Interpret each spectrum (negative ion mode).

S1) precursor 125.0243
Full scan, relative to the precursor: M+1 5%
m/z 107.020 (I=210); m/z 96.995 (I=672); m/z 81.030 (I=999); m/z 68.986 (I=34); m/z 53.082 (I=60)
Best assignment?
Tentative composition C6H5O3-. Some main peaks are unassigned, so the spectrum may be mixed. Eluted at 14.3 min. CE 35.

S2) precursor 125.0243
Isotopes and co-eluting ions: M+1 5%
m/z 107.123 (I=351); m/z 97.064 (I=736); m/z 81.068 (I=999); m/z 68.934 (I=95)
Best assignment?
Tentative composition C6H5O3-. Some main peaks are unassigned, so the spectrum may be mixed. Eluted at 14.3 min. CE 35.

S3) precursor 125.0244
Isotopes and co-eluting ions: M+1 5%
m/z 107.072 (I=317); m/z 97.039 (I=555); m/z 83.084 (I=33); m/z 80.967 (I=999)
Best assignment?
Tentative composition C6H5O3-. Some main peaks are unassigned, so the spectrum may be mixed. Eluted at 14.3 min. CE 35.

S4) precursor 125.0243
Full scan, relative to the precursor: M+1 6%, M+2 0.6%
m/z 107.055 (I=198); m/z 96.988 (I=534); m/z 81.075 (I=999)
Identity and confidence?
Tentative composition C6H5O3-. Some main peaks are unassigned, so the spectrum may be mixed. Eluted at 14.4 min. CE 35.

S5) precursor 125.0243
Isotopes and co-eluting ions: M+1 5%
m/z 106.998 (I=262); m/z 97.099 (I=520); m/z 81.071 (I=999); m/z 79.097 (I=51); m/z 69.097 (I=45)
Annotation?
Tentative composition C6H5O3-. Some main peaks are unassigned, so the spectrum may be mixed. Eluted at 14.4 min. CE 35.

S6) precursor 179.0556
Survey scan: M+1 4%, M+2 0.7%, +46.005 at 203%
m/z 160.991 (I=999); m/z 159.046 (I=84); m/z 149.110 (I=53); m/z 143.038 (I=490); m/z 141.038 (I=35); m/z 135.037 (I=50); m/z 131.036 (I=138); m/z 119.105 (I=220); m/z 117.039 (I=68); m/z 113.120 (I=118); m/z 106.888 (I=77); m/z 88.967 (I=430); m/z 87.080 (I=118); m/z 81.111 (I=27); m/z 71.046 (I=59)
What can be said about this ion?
Tentative composition C6H11O6-. Another ion of the same compound would help confirm this. Some main peaks are unassigned, so the spectrum may be mixed. Eluted at 14.6 min. CE 35.

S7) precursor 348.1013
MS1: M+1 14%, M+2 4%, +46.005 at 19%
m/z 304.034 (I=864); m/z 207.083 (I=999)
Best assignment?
Tentatively Ampicillin, CC1(C)SC2C(NC(=O)C(N)c3ccccc3)C(=O)N2C1C(=O)O or a related isomer (C16H19N3O4S, [M-H]-). This scan alone may not settle the call. Eluted at 14.7 min. CE 35.
Chance of each structure for C16H19N3O4S [M-H]-: Ampicillin, CC1(C)SC2C(NC(=O)C(N)c3ccccc3)C(=O)N2C1C(=O)O (0.68); Penicillin T, CC1(C)SC2C(NC(=O)Cc3ccc(N)cc3)C(=O)N2C1C(=O)O (0.03); not listed (0.29)

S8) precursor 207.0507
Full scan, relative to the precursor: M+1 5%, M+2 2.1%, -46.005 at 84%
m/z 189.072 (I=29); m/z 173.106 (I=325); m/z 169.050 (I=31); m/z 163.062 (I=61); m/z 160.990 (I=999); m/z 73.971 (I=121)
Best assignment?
Tentative composition C7H11O7-. Another ion of the same compound would help confirm this. Some main peaks are unassigned, so the spectrum may be mixed. Eluted at 14.7 min. CE 35.

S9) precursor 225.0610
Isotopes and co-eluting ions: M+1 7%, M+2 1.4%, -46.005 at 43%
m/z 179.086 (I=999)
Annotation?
Tentative composition C7H13O8-. This scan alone may not settle the call. Some main peaks are unassigned, so the spectrum may be mixed. Eluted at 14.7 min. CE 35.

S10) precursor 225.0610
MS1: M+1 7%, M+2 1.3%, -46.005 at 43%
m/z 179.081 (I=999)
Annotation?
Tentative composition C7H13O8-. This scan alone may not settle the call. Some main peaks are unassigned, so the spectrum may be mixed. Eluted at 14.7 min. CE 35.

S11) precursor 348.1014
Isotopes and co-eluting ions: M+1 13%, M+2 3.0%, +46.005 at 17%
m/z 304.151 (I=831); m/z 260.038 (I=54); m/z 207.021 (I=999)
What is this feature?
Tentative composition C16H18N3O4S-. This scan alone may not settle the call. Some main peaks are unassigned, so the spectrum may be mixed. Eluted at 14.7 min. CE 35.

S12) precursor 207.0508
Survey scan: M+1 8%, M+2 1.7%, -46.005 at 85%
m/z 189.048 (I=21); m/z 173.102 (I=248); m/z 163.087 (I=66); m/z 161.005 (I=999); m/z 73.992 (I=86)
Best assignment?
Tentative composition C7H11O7-. Another ion of the same compound would help confirm this. Some main peaks are unassigned, so the spectrum may be mixed. Eluted at 14.8 min. CE 35.

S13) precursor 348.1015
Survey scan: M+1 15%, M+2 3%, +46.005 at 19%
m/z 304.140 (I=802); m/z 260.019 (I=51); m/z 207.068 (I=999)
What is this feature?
Tentative composition C16H18N3O4S-. This scan alone may not settle the call. Eluted at 14.8 min. CE 35.

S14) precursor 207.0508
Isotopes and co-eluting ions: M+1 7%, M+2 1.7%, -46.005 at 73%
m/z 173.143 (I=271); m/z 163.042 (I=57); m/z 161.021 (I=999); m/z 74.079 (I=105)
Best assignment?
Tentative composition C7H11O7-. Another ion of the same compound would help confirm this. Some main peaks are unassigned, so the spectrum may be mixed. Eluted at 14.8 min. CE 35.

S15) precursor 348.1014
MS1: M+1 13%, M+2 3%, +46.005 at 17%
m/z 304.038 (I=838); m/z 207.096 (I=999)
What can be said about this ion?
Tentatively Ampicillin, CC1(C)SC2C(NC(=O)C(N)c3ccccc3)C(=O)N2C1C(=O)O or a related isomer (C16H19N3O4S, [M-H]-). This scan alone may not settle the call. Eluted at 14.8 min. CE 35.
Peak formulas, by exact mass: 304.038 C13H10N3O4S- (C3H8 lost); 207.096 C11H15N2S- (C5H3NO4 lost)
Chance of each structure for C16H19N3O4S [M-H]-: Ampicillin, CC1(C)SC2C(NC(=O)C(N)c3ccccc3)C(=O)N2C1C(=O)O (0.54); Penicillin T, CC1(C)SC2C(NC(=O)Cc3ccc(N)cc3)C(=O)N2C1C(=O)O (0.03); not listed (0.43)

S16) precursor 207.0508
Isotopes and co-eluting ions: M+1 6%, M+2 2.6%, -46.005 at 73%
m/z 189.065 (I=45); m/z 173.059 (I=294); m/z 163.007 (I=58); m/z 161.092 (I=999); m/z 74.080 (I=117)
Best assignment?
Tentative composition C7H11O7-. Another ion of the same compound would help confirm this. Some main peaks are unassigned, so the spectrum may be mixed. Eluted at 14.9 min. CE 35.

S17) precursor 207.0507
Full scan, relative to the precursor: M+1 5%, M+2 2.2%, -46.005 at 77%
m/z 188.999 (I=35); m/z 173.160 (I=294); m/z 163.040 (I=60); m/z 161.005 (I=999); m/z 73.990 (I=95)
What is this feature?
Tentative composition C7H11O7-. Another ion of the same compound would help confirm this. Some main peaks are unassigned, so the spectrum may be mixed. Eluted at 14.9 min. CE 35.

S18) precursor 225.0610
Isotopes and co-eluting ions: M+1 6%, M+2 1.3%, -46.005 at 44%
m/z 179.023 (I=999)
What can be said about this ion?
Tentative composition C7H13O8-. This scan alone may not settle the call. Some main peaks are unassigned, so the spectrum may be mixed. Eluted at 14.9 min. CE 35.

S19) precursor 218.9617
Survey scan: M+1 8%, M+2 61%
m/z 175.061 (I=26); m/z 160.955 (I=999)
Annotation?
Tentative composition C8H5Cl2O3-. This scan alone may not settle the call. Eluted at 14.9 min. CE 35.
Peak formulas, by exact mass: 160.955 C6H3Cl2O- (C2H2O2 lost)

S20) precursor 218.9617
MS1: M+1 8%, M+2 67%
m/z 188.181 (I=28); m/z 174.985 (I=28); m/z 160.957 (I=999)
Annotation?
Tentative composition C8H5Cl2O3-. Eluted at 15.0 min. CE 35.
Peak formulas, by exact mass: 160.957 C6H3Cl2O- (C2H2O2 lost)

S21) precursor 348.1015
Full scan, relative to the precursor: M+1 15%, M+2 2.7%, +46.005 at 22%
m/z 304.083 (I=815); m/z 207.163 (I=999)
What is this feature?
Tentative composition C16H18N3O4S-. This scan alone may not settle the call. Some main peaks are unassigned, so the spectrum may be mixed. Eluted at 15.0 min. CE 35.

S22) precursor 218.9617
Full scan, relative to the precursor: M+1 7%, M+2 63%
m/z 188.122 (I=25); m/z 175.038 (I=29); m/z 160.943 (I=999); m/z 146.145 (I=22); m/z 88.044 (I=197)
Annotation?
The ion is C8H5Cl2O3-. This scan alone may not settle the call. Some main peaks are unassigned, so the spectrum may be mixed. Eluted at 15.0 min. CE 35.

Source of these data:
Listed for the study as a whole: Jatropha curcas, blank sample
Acquired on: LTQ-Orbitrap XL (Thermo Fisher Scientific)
Run details: dev stage: stage 2; tissue: fruit; organism: Jatropha curcas
Data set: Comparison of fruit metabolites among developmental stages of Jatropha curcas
